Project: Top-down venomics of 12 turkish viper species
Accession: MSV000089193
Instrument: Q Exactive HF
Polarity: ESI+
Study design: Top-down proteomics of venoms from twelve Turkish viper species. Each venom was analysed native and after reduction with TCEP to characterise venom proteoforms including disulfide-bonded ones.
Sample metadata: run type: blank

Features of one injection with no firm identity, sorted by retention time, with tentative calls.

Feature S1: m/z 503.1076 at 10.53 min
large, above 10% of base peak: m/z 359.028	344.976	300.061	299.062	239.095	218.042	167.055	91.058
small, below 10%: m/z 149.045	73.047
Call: Reads as siloxane background ion.

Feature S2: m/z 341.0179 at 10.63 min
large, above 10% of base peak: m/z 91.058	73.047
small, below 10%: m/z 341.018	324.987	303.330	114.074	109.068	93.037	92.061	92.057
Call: Formula candidates: C14H14ClN2O2S2+, score 0.20. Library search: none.

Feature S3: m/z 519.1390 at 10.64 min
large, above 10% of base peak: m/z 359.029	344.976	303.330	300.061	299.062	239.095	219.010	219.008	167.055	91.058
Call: Reads as siloxane background ion.

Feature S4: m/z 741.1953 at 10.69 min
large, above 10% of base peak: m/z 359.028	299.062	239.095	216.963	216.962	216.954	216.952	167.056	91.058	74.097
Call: Reads as siloxane background ion.

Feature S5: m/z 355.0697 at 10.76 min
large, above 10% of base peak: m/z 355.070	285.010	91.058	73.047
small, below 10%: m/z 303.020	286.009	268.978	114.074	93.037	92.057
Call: Reads as siloxane background ion.

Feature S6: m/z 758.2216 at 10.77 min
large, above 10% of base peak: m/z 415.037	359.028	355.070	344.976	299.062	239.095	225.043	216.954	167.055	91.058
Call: Reads as siloxane background ion.

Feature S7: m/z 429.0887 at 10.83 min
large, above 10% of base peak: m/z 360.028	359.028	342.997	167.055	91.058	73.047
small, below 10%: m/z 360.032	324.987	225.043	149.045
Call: Reads as siloxane background ion.

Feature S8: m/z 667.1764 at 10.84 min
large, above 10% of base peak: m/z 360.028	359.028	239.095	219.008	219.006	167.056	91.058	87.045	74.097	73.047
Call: Reads as siloxane background ion. A better scan would help confirm this.

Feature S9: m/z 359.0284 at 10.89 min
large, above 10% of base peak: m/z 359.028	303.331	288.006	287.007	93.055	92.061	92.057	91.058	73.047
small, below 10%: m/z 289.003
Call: Formula candidates: C10H15O12S+, score 0.17. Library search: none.

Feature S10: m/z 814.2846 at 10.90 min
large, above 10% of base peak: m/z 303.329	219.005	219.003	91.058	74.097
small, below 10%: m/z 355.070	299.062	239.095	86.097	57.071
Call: No confident formula. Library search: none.

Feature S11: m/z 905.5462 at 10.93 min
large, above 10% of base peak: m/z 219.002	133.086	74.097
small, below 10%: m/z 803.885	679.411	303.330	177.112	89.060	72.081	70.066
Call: No confident formula. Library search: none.

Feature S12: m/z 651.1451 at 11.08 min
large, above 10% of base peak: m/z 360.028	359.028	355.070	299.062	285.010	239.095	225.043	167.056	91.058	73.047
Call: Reads as siloxane background ion.

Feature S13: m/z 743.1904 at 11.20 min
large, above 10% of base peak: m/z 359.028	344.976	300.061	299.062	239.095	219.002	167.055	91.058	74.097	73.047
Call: No confident formula. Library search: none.

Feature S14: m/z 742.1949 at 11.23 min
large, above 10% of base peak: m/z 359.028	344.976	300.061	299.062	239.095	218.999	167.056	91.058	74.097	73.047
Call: No confident formula. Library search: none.

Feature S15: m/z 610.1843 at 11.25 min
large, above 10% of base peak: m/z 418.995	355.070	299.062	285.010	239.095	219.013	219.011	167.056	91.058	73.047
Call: Reads as siloxane background ion.

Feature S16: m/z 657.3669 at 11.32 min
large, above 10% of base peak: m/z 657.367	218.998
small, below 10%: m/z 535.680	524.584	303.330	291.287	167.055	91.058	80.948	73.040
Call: Likely HO-PEG14-OH, OCCOCCOCCOCCOCCOCCOCCOCCOCCOCCOCCOCCOCCOCCO (C28H58O15, [M+Na]+). Likely class: Organooxygen compounds. Another ion of the same compound would help confirm this.

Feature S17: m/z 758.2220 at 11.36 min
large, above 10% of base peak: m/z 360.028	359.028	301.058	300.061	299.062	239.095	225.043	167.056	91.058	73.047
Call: Reads as siloxane background ion.

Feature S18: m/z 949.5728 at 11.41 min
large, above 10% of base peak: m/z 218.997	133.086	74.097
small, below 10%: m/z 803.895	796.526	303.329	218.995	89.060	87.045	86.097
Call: No confident formula. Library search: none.

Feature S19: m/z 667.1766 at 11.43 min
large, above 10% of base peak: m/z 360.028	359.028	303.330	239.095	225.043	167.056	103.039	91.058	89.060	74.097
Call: Reads as siloxane background ion.

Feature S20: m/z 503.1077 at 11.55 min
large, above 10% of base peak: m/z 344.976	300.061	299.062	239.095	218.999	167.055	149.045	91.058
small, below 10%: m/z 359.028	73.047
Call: Reads as siloxane background ion.

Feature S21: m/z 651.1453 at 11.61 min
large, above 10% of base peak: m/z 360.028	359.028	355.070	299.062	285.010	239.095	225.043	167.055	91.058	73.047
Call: Reads as siloxane background ion.

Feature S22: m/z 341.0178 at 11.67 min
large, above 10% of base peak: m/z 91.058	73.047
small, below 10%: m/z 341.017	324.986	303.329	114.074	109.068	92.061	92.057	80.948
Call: Formula candidates: C14H14ClN2O2S2+, score 0.15. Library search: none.

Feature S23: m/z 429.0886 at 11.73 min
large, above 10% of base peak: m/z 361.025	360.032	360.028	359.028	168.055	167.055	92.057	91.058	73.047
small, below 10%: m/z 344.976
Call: Reads as siloxane background ion. A better scan would help confirm this.

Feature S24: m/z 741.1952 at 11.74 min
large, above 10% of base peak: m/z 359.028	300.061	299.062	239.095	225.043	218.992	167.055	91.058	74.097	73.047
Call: Reads as siloxane background ion.

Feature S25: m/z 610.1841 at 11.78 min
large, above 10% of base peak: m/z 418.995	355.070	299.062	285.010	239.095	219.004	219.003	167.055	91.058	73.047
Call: Reads as siloxane background ion.

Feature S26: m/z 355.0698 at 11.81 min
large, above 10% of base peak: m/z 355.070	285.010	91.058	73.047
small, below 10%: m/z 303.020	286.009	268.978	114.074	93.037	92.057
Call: Reads as siloxane background ion.

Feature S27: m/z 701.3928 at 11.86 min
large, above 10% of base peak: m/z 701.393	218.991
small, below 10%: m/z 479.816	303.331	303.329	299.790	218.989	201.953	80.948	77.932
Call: Likely HO-PEG15-OH, OCCOCCOCCOCCOCCOCCOCCOCCOCCOCCOCCOCCOCCOCCOCCO (C30H62O16, [M+Na]+). Likely class: Organooxygen compounds. Another ion of the same compound would help confirm this.

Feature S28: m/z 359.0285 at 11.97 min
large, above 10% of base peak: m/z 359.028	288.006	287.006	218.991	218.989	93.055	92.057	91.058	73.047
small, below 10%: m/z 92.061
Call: Formula candidates: C14H16ClN2O3S2+, score 0.15. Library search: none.

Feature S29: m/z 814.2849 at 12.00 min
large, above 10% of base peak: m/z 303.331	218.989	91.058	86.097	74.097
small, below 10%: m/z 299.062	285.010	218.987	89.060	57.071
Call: No confident formula. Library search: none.

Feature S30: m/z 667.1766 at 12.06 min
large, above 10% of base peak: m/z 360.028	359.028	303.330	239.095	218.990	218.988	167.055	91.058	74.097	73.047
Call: Reads as siloxane background ion.
